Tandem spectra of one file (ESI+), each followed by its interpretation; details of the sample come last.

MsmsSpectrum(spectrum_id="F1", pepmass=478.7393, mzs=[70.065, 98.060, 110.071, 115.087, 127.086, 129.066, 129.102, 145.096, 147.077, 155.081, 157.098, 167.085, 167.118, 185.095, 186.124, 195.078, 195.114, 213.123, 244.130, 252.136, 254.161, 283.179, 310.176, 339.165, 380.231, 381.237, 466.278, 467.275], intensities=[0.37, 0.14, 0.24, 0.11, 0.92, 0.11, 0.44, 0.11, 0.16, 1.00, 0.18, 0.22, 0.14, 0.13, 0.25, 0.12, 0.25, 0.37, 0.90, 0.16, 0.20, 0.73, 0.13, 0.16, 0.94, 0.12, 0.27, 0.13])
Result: By mass alone: 167.118 C9H15N2O+, 157.098 C7H13N2O2+, 129.102 C6H13N2O+, 129.066 C5H9N2O2+, 115.087 C5H11N2O+, 98.060 C5H8NO+, 70.065 C4H8N+. Elutes at 152 s.

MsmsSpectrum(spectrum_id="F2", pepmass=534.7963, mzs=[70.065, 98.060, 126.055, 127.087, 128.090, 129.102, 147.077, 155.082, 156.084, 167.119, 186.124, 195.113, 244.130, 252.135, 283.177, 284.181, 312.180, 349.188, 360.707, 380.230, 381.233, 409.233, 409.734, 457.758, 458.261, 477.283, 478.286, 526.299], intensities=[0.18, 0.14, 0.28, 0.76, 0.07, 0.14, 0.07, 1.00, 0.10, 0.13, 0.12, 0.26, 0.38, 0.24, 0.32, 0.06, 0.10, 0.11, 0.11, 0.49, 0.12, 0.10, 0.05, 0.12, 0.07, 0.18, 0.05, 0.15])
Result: By mass alone: 167.119 C9H15N2O+, 155.082 C7H11N2O2+, 129.102 C6H13N2O+, 127.087 C6H11N2O+, 126.055 C6H8NO2+, 98.060 C5H8NO+, 70.065 C4H8N+. Elutes at 152 s.

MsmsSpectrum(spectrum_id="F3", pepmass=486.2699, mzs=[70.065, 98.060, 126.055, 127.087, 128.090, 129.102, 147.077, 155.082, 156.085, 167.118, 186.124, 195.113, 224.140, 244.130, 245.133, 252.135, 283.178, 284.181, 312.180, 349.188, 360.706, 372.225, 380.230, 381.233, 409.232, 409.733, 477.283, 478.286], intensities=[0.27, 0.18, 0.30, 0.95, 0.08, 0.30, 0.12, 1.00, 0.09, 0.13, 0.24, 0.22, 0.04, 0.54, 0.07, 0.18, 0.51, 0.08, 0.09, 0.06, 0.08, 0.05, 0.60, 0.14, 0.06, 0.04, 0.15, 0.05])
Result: By mass alone: 167.118 C9H15N2O+, 155.082 C7H11N2O2+, 129.102 C6H13N2O+, 127.087 C6H11N2O+, 126.055 C6H8NO2+, 98.060 C5H8NO+, 70.065 C4H8N+. Elutes at 148 s.

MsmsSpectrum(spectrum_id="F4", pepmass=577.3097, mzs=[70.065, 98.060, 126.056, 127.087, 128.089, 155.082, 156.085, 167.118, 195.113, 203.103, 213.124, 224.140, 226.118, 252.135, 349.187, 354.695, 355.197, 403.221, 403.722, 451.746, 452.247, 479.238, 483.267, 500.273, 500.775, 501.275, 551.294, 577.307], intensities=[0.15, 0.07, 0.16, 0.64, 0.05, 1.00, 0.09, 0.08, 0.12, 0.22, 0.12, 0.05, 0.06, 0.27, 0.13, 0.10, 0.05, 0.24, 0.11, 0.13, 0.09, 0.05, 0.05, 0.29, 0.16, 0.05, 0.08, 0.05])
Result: By mass alone: 155.082 C7H11N2O2+, 127.087 C6H11N2O+, 126.056 C6H8NO2+, 98.060 C5H8NO+, 70.065 C4H8N+. Formula candidates: C28H46N2NaO9+, score 0.09. Elutes at 163 s.

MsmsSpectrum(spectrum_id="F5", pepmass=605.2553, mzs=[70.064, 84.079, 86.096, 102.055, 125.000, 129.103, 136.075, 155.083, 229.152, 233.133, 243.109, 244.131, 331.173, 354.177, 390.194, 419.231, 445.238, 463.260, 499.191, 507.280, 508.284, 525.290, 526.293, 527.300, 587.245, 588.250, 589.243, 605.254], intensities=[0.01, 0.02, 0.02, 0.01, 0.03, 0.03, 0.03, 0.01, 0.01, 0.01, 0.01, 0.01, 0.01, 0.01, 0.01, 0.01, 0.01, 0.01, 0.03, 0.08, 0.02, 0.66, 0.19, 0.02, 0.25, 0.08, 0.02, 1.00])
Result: C22H47NaO15P+; most likely C22H47O15P as [M+Na]+. No structure assigned. Confidence 0.76. Elutes at 187 s.
Chance of each structure for C22H47O15P [M+Na]+: O=P(O)(O)OCCOCCOCCOCCOCCOCCOCCOCCOCCOCCOCCO (in silico) (0.15); none of these (0.85)
Assigned peaks: 605.254 precursor; 587.245 C22H45NaO14P+ (loss of H2O); 525.290 C22H46NaO12+ (loss of HPO3); 507.280 C22H44NaO11+ (loss of H3PO4); 499.191 C18H37NaO12P+ (loss of C4H10O3)

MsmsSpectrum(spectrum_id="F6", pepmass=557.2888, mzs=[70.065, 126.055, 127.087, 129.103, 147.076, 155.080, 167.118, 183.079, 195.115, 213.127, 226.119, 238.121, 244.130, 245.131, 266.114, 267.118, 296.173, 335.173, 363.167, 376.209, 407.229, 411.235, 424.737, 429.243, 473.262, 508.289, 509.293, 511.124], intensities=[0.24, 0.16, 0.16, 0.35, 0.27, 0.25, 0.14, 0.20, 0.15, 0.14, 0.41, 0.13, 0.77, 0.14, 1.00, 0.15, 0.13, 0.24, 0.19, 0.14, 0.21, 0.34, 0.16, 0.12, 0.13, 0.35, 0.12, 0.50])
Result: By mass alone: 167.118 C9H15N2O+, 147.076 C5H11N2O3+, 129.103 C6H13N2O+, 127.087 C6H11N2O+, 126.055 C6H8NO2+, 70.065 C4H8N+. Elutes at 162 s.

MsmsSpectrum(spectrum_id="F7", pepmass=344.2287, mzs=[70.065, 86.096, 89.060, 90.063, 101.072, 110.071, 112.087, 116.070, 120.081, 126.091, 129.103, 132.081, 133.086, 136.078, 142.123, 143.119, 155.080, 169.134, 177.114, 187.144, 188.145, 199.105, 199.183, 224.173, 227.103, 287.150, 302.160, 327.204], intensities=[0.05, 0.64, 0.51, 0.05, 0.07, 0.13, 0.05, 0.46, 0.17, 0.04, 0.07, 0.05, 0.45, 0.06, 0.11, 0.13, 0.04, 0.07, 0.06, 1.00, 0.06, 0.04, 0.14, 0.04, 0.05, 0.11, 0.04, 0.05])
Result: The ion is C14H34NO8+. Likely class: Organooxygen compounds. A better scan would help confirm this. Confidence 0.97. Elutes at 187 s.
Assigned peaks: 89.060 C4H9O2+

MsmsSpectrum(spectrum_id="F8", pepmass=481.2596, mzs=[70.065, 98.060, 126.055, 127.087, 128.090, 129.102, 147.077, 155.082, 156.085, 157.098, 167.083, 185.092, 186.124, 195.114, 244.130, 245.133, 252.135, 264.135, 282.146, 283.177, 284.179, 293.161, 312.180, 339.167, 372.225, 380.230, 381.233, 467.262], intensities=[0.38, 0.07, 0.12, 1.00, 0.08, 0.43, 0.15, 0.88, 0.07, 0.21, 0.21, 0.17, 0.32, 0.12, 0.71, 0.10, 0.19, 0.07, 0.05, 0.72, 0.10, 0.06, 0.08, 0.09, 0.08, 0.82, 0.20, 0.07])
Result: By mass alone: 155.082 C7H11N2O2+, 147.077 C5H11N2O3+, 129.102 C6H13N2O+, 127.087 C6H11N2O+, 98.060 C5H8NO+, 70.065 C4H8N+. Elutes at 154 s.

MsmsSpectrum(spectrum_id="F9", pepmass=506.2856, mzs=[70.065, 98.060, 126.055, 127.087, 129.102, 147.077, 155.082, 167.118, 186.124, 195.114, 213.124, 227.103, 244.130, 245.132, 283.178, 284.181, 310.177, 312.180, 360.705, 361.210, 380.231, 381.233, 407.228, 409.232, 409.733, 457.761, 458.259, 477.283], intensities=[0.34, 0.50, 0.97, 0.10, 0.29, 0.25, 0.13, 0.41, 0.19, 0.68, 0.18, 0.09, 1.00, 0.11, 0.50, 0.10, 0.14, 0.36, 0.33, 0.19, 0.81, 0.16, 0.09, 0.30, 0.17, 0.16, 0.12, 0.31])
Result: By mass alone: 167.118 C9H15N2O+, 147.077 C5H11N2O3+, 129.102 C6H13N2O+, 127.087 C6H11N2O+, 126.055 C6H8NO2+, 98.060 C5H8NO+, 70.065 C4H8N+. Elutes at 153 s.

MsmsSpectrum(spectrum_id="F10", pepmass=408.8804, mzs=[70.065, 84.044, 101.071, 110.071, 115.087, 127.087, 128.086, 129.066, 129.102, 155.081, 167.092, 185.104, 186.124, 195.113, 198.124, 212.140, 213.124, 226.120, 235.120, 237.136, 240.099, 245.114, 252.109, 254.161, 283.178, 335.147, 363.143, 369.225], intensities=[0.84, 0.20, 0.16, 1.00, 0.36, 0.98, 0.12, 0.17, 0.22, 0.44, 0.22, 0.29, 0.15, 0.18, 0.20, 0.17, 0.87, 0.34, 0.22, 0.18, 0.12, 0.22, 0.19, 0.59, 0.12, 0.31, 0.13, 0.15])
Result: By mass alone: 129.102 C6H13N2O+, 129.066 C5H9N2O2+, 127.087 C6H11N2O+, 115.087 C5H11N2O+, 110.071 C5H8N3+, 101.071 C4H9N2O+, 84.044 C4H6NO+, 70.065 C4H8N+. Elutes at 145 s.

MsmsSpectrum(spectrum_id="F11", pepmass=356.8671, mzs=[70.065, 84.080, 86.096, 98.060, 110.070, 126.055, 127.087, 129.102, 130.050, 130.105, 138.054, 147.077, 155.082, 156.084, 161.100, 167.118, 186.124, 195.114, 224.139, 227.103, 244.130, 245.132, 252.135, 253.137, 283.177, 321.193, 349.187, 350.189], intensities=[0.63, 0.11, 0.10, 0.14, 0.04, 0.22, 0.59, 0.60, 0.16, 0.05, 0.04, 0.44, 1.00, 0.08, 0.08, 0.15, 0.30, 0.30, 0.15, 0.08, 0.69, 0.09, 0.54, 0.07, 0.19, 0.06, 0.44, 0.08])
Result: By mass alone: 155.082 C7H11N2O2+, 147.077 C5H11N2O3+, 130.050 C5H8NO3+, 129.102 C6H13N2O+, 127.087 C6H11N2O+, 126.055 C6H8NO2+, 98.060 C5H8NO+, 86.096 C5H12N+, 84.080 C5H10N+, 70.065 C4H8N+. Elutes at 151 s.

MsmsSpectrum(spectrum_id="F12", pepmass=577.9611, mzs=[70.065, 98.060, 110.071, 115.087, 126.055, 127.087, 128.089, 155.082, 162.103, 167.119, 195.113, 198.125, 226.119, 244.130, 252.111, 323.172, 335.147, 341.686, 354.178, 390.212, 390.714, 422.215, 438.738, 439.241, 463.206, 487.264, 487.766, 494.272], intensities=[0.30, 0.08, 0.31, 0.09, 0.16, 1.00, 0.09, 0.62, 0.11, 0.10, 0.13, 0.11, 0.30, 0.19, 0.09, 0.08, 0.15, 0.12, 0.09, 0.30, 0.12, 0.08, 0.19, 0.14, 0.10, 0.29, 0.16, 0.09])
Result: By mass alone: 162.103 C9H12N3+, 155.082 C7H11N2O2+, 127.087 C6H11N2O+, 126.055 C6H8NO2+, 115.087 C5H11N2O+, 110.071 C5H8N3+, 98.060 C5H8NO+, 70.065 C4H8N+. Elutes at 149 s.

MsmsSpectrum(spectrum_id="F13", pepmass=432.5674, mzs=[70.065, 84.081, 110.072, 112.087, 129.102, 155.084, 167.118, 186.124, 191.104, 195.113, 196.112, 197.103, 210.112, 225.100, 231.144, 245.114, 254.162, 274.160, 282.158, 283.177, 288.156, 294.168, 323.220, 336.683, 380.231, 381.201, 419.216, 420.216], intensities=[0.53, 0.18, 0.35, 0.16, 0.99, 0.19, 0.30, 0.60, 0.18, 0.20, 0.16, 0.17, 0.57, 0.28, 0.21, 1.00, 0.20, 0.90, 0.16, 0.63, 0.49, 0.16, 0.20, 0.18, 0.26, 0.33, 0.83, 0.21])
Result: By mass alone: 167.118 C9H15N2O+, 129.102 C6H13N2O+, 112.087 C5H10N3+, 84.081 C5H10N+, 70.065 C4H8N+. Elutes at 144 s.

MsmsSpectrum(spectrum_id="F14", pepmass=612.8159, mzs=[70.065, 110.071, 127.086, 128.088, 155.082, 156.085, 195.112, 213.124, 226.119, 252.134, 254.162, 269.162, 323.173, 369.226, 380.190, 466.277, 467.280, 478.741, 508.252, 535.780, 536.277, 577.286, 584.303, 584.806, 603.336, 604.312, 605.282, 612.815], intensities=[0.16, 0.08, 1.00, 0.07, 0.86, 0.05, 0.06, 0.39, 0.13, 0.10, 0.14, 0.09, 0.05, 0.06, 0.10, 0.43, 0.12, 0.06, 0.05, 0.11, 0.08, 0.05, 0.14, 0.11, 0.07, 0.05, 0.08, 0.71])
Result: By mass alone: 155.082 C7H11N2O2+, 110.071 C5H8N3+, 70.065 C4H8N+. Elutes at 148 s.

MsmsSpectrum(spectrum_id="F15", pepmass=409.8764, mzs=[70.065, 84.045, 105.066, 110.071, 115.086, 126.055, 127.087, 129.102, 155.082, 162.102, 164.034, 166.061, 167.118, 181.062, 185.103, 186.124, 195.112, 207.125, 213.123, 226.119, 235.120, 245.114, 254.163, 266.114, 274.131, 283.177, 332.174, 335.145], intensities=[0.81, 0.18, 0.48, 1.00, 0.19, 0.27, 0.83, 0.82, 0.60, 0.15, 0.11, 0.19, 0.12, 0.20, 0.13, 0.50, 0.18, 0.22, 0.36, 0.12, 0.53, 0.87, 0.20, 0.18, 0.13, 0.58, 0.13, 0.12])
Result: By mass alone: 167.118 C9H15N2O+, 162.102 C9H12N3+, 155.082 C7H11N2O2+, 127.087 C6H11N2O+, 126.055 C6H8NO2+, 115.086 C5H11N2O+, 110.071 C5H8N3+, 105.066 C3H9N2O2+, 84.045 C4H6NO+, 70.065 C4H8N+. Elutes at 143 s.

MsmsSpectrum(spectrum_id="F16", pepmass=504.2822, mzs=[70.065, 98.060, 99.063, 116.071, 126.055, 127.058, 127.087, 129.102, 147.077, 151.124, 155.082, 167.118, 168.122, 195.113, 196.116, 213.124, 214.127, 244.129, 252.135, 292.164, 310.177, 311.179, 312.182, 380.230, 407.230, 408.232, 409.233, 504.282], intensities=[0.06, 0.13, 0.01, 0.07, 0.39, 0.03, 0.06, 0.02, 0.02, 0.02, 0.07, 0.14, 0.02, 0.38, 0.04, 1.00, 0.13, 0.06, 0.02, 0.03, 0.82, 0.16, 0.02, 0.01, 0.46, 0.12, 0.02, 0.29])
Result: [M+H]+ of C25H37N5O6; probably O=C(O)C1CCCN1C(=O)C1CCCN1C(=O)C1CCCN1C(=O)C1CCCN1C(=O)C1CCCN1 or a near isomer. Confidence 0.77. Elutes at 144 s.
Chance of each structure for C25H37N5O6 [M+H]+: O=C(O)C1CCCN1C(=O)C1CCCN1C(=O)C1CCCN1C(=O)C1CCCN1C(=O)C1CCCN1 (0.77); none of these (0.23)
Assigned peaks: 504.282 precursor; 407.230 C20H31N4O5+ (loss of C5H7NO); 310.177 C15H24N3O4+ (loss of C10H14N2O2); 244.129 C10H18N3O4+; 213.124 C10H17N2O3+; 195.113 C10H15N2O2+; 167.118 C9H15N2O+; 155.082 C7H11N2O2+; 127.087 C6H11N2O+; 126.055 C6H8NO2+; 116.071 C5H10NO2+; 98.060 C5H8NO+; 70.065 C4H8N+

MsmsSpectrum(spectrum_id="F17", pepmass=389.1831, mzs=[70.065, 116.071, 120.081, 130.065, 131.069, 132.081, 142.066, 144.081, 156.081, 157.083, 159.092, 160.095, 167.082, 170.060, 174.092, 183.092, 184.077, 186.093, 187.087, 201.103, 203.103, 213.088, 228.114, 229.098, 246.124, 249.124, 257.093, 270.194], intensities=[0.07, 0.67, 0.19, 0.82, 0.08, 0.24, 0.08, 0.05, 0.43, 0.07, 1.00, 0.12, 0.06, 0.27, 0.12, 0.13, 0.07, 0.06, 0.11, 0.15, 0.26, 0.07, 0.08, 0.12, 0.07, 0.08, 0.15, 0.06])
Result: [M+H]+ of C19H24N4O5; probably NC(Cc1c[nH]c2ccccc12)C(=O)NC(CO)C(=O)N1CCCC1C(=O)O or a near isomer. Confidence 0.78. Elutes at 175 s.
Chance of each structure for C19H24N4O5 [M+H]+: NC(Cc1c[nH]c2ccccc12)C(=O)NC(CO)C(=O)N1CCCC1C(=O)O (0.78); none of these (0.22)
Assigned peaks: 257.093 C14H13N2O3+ (loss of C5H12N2O2); 249.124 C13H17N2O3+ (loss of C6H8N2O2); 246.124 C13H16N3O2+ (loss of C6H9NO3); 229.098 C13H13N2O2+ (loss of C6H12N2O3); 228.114 C13H14N3O+ (loss of C6H11NO4); 213.088 C9H13N2O4+ (loss of C10H12N2O); 203.103 C8H15N2O4+ (loss of C11H10N2O); 201.103 C12H13N2O+ (loss of C7H12N2O4); 187.087 C11H11N2O+; 184.077 C12H10NO+; 183.092 C12H11N2+; 174.092 C11H12NO+; 170.060 C11H8NO+; 167.082 C8H11N2O2+; 159.092 C10H11N2+; 156.081 C11H10N+; 144.081 C10H10N+; 142.066 C10H8N+; 132.081 C9H10N+; 130.065 C9H8N+; 120.081 C8H10N+; 116.071 C5H10NO2+; 70.065 C4H8N+

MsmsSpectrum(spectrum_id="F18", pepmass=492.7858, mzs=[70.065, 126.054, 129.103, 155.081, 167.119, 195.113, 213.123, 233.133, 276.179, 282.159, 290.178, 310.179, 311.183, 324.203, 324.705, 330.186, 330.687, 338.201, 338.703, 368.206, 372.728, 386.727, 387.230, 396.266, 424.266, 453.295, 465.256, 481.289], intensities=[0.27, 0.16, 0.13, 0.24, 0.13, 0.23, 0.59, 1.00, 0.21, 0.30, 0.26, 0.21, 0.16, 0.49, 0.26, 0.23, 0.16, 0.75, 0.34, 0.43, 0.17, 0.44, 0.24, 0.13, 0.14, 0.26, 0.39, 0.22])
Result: By mass alone: 167.119 C9H15N2O+, 70.065 C4H8N+. Elutes at 176 s.

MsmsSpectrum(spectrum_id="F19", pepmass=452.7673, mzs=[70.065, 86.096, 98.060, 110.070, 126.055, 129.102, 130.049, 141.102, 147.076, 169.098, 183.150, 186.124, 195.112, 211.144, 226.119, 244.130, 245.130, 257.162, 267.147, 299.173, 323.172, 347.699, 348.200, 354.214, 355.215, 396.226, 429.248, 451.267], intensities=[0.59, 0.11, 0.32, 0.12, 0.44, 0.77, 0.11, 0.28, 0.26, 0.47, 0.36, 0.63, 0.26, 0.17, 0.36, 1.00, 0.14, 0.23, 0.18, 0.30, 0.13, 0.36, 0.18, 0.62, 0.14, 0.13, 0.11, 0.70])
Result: By mass alone: 147.076 C5H11N2O3+, 130.049 C5H8NO3+, 129.102 C6H13N2O+, 126.055 C6H8NO2+, 86.096 C5H12N+, 70.065 C4H8N+. Elutes at 155 s.

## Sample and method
Species: Homo sapiens
Acquired on: maXis
Sample: time: time point 2; material: saliva; extract: methanol; treatment: after tooth brushing
Title: SEED - Saliva Metabolomics
